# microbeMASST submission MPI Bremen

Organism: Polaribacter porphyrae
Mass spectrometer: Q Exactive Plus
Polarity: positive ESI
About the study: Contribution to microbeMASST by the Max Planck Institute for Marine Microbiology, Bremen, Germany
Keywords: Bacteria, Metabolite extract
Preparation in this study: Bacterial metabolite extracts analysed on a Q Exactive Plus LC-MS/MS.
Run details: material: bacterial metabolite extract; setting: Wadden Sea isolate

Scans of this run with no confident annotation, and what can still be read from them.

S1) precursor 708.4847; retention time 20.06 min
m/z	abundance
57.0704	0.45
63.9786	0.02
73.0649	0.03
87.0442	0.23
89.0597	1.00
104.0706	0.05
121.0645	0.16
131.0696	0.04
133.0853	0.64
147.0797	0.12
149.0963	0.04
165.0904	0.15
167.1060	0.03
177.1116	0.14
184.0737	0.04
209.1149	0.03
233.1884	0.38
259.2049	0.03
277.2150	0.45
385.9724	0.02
Likely Octoxynol-11, CC(C)(C)CC(C)(C)c1ccc(OCCOCCOCCOCCOCCOCCOCCOCCOCCOCCOCCO)cc1 (C36H66O12, [M+NH4]+). Likely class: Benzene and substituted derivatives. Confidence 0.76.
Candidates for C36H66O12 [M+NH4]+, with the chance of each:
- Octoxynol-11, CC(C)(C)CC(C)(C)c1ccc(OCCOCCOCCOCCOCCOCCOCCOCCOCCOCCOCCO)cc1, p=76%
- CCCCCCCCc1ccc(OCCOCCOCCOCCOCCOCCOCCOCCOCCOCCOCCO)cc1, p=3%
- none of these, p=21%
Peak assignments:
- 277.2150: C18H29O2+ (*CCOCCOc1ccc(C(C)(C)CC(C)(C)C)cc1)
- 177.1116: C8H17O4+ (*CCOCCOCCOCCO)
- 165.0904: C10H13O2+
- 147.0797: C10H11O+
- 133.0853: C6H13O3+ (*CCOCCOCCO)
- 121.0645: C8H9O+
- 89.0597: C4H9O2+ (*CCOCCO)
- 87.0442: C4H7O2+
- 57.0704: C4H9+ (*C(C)(C)C)

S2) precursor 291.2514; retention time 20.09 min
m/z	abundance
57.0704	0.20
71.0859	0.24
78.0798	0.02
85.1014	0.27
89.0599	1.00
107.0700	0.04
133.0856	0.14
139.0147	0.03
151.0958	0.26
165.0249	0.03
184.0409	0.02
Tentatively 2-[2-(2-decoxyethoxy)ethoxy]ethanol, CCCCCCCCCCOCCOCCOCCO or a related isomer (C16H34O4, [M+H]+). Likely class: Organooxygen compounds. Confidence 0.53.
Candidates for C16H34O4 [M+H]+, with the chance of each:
- 2-[2-(2-decoxyethoxy)ethoxy]ethanol, CCCCCCCCCCOCCOCCOCCO, p=53%
- 2-[2-(2-decan-2-yloxyethoxy)ethoxy]ethanol, CCCCCCCCC(C)OCCOCCOCCO, p=4%
- none of these, p=43%
Peak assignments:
- 151.0958: C6H15O4+
- 85.1014: C6H13+
- 71.0859: C5H11+
- 57.0704: C4H9+

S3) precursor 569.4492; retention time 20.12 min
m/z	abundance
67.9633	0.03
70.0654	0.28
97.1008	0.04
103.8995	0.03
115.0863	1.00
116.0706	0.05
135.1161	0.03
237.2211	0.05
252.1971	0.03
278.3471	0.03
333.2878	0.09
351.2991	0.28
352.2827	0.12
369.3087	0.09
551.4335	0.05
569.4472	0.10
Likely formula C32H60N2O6 ([M+H]+, ion C32H61N2O6+). Likely class: Carboxylic acids and derivatives. Confidence 0.77.
Peak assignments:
- 569.4472: precursor
- 351.2991: C21H39N2O2+
- 237.2211: C16H29O+
- 116.0706: C5H10NO2+
- 115.0863: C5H11N2O+
- 70.0654: C4H8N+

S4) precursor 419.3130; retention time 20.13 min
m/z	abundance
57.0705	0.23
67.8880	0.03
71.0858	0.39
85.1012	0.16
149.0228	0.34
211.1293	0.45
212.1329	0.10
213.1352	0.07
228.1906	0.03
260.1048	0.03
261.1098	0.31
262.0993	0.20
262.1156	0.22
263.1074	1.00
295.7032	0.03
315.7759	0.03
Likely formula C26H42O4 ([M+H]+, ion C26H43O4+).

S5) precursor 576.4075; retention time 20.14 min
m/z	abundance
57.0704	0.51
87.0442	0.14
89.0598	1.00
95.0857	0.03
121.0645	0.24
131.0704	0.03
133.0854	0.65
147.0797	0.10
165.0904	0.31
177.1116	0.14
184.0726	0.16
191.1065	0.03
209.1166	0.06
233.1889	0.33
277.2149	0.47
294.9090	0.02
Tentatively Anapoe-X-114, CC(C)(C)CC(C)(C)c1ccc(OCCOCCOCCOCCOCCOCCOCCOCCO)cc1 (C30H54O9, [M+NH4]+). Confidence 0.52.
Candidates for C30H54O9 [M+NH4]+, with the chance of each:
- Anapoe-X-114, CC(C)(C)CC(C)(C)c1ccc(OCCOCCOCCOCCOCCOCCOCCOCCO)cc1, p=52%
- CCCCCCCCc1ccc(OCCOCCOCCOCCOCCOCCOCCOCCO)cc1, p=11%
- none of these, p=37%
Peak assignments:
- 277.2149: C18H29O2+
- 233.1889: C16H25O+
- 209.1166: C12H17O3+
- 184.0726: C9H12O4+•
- 177.1116: C8H17O4+
- 165.0904: C10H13O2+
- 147.0797: C10H11O+
- 133.0854: C6H13O3+
- 121.0645: C8H9O+
- 89.0598: C4H9O2+
- 87.0442: C4H7O2+
- 57.0704: C4H9+

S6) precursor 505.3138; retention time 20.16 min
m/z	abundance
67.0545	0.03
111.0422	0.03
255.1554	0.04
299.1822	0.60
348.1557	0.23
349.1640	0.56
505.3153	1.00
Ion formula probably C24H50NaO7S+. Confidence 0.57.
Peak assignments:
- 505.3153: precursor
- 349.1640: C14H30NaO6S+
- 299.1822: C14H28NaO5+
- 255.1554: C12H24NaO4+
- 111.0422: C4H8NaO2+
- 67.0545: C5H7+

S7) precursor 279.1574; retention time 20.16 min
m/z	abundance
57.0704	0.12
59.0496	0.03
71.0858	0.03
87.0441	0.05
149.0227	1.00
Likely formula C16H22O4 ([M+H]+, ion C16H23O4+). Likely class: Benzene and substituted derivatives. Confidence 0.97.
Candidates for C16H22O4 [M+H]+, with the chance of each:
- Dibutyl phthalate, CCCCOC(=O)c1ccccc1C(=O)OCCCC, p=30%
- Diisobutyl phthalate, CC(C)COC(=O)c1ccccc1C(=O)OCC(C)C, p=8%
- none of these, p=62%
Peak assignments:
- 149.0227: C8H5O3+
- 87.0441: C4H7O2+
- 57.0704: C4H9+

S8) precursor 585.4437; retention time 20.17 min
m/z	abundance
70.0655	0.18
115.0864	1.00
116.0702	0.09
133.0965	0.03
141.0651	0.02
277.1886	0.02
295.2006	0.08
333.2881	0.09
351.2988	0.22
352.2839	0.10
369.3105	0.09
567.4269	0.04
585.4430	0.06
Likely formula C32H60N2O7 ([M+H]+, ion C32H61N2O7+). Confidence 0.76.
Peak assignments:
- 585.4430: precursor
- 369.3105: C21H41N2O3+
- 352.2839: C21H38NO3+
- 351.2988: C21H39N2O2+
- 295.2006: C16H27N2O3+
- 116.0702: C5H10NO2+
- 115.0864: C5H11N2O+
- 70.0655: C4H8N+

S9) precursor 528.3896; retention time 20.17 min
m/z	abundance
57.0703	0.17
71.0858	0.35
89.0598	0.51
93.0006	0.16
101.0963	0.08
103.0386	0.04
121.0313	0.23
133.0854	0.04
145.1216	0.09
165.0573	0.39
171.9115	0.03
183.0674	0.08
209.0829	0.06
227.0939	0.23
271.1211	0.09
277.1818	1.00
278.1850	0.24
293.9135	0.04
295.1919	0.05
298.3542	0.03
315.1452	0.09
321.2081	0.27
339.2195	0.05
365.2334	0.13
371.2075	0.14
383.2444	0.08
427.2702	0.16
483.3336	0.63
Precursor loses C2H7N to 483.3336. Fragments with one fitting formula: 145.1216 C8H17O2+, 101.0963 C6H13O+, 89.0598 C4H9O2+, 71.0858 C5H11+.

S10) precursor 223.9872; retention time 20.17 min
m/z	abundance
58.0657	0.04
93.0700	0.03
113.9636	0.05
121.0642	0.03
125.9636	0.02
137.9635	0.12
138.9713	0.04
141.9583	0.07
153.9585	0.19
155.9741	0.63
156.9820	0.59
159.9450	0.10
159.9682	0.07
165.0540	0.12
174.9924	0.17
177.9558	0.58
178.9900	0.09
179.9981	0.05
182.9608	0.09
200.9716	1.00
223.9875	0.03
Likely inorganic or metal-containing ion. Confidence 0.80.

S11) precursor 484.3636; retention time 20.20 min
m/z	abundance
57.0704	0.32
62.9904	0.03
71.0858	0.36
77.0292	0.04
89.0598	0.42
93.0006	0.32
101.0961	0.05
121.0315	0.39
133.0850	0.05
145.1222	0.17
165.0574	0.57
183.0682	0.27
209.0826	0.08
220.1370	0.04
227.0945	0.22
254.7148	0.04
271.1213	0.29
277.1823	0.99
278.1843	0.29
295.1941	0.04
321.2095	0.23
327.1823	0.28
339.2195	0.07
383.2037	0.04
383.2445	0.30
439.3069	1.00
Precursor loses C2H7N to 439.3069. Fragments with one fitting formula: 145.1222 C8H17O2+, 89.0598 C4H9O2+, 71.0858 C5H11+.

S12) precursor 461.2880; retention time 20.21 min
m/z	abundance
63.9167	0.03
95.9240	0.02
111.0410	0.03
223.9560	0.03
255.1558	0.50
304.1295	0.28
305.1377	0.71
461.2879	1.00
Ion formula probably C22H46NaO6S+. Confidence 0.58.
Peak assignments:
- 461.2879: precursor
- 305.1377: C12H26NaO5S+
- 255.1558: C12H24NaO4+

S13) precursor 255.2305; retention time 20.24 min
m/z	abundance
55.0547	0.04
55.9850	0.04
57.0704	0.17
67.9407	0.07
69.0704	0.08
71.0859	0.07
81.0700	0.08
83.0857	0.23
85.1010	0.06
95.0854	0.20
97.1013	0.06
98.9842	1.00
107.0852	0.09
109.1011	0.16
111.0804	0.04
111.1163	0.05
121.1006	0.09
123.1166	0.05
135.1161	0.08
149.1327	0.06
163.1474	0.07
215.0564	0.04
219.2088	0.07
Ion formula C16H31O2+; adduct and structure open. Some main peaks are unassigned, so the spectrum may be mixed.

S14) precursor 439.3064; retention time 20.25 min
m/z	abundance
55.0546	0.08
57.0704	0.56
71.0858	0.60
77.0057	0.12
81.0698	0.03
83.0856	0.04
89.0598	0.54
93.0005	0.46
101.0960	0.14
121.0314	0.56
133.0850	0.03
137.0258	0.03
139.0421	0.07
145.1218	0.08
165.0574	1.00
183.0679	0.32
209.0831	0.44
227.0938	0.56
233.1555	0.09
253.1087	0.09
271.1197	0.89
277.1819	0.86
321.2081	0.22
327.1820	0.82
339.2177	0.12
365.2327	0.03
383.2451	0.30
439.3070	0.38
Formula candidates: C22H47O6S+ (score 0.18, explains 86%). Precursor loses C4H8 to 383.2451. Fragments with one fitting formula: 145.1218 C8H17O2+, 101.0960 C6H13O+, 89.0598 C4H9O2+, 71.0858 C5H11+, 55.0546 C4H7+.

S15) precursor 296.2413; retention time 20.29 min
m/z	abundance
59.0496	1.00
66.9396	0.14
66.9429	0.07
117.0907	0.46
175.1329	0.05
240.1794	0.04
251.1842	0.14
Likely formula C14H30O5 ([M+NH4]+, ion C14H34NO5+). Confidence 0.70.
Candidates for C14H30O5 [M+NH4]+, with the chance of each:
- CCOCC(C)OCC(C)OCC(C)OCC(C)O, p=27%
- 2-[2-[2-(2-ethoxypropoxy)propoxy]propoxy]propan-1-ol, CCOC(C)COC(C)COC(C)COC(C)CO, p=8%
- CCOCCCOCCCOCCCOCCCO (in silico), p=3%
- none of these, p=62%
Peak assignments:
- 251.1842: C12H27O5+ (loss of C2H7N)
- 117.0907: C6H13O2+
- 59.0496: C3H7O+

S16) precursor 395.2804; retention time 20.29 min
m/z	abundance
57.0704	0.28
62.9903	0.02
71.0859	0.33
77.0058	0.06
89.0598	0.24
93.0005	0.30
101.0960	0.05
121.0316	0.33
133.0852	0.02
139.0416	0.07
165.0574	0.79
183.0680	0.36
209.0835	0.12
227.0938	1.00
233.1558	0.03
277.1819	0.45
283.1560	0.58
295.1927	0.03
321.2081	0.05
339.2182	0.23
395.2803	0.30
Formula candidates: C20H43O5S+ (score 0.18, explains 94%). Precursor loses C4H8 to 339.2182. Fragments with one fitting formula: 89.0598 C4H9O2+, 71.0859 C5H11+.

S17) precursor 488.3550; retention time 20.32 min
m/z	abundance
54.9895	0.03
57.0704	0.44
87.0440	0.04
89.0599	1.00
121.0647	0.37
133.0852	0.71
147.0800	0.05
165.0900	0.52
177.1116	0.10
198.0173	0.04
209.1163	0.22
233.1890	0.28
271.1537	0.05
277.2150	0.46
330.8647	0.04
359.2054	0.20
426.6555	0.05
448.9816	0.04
Likely CC(C)(C)CC(C)(C)c1ccc(OCCOCCOCCOCCOCCOCCO)cc1 (C26H46O7, [M+NH4]+). Likely class: Benzene and substituted derivatives. Confidence 0.77.
Candidates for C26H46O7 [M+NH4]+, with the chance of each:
- CC(C)(C)CC(C)(C)c1ccc(OCCOCCOCCOCCOCCOCCO)cc1, p=77%
- none of these, p=23%
Peak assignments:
- 359.2054: C18H31O7+ (*c1ccc(OCCOCCOCCOCCOCCOCCO)cc1)
- 271.1537: C14H23O5+
- 233.1890: C16H25O+ (*CCOc1ccc(C(C)(C)CC(C)(C)C)cc1)
- 209.1163: C12H17O3+
- 165.0900: C10H13O2+
- 147.0800: C10H11O+
- 121.0647: C8H9O+
- 57.0704: C4H9+ (*C(C)(C)C)

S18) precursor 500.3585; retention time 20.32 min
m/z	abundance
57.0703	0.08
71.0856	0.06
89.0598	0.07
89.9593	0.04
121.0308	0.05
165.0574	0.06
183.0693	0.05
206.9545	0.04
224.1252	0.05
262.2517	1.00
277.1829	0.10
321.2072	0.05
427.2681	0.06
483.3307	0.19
Fragments with one fitting formula: 89.0598 C4H9O2+, 71.0856 C5H11+.

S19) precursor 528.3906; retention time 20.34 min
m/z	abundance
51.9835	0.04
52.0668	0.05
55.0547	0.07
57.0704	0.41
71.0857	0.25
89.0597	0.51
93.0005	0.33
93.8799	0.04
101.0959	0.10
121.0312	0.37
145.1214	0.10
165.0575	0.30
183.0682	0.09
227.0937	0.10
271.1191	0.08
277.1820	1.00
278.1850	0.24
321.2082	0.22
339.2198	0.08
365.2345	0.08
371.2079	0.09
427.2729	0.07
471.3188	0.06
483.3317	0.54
Fragments with one fitting formula: 101.0959 C6H13O+, 89.0597 C4H9O2+, 71.0857 C5H11+.
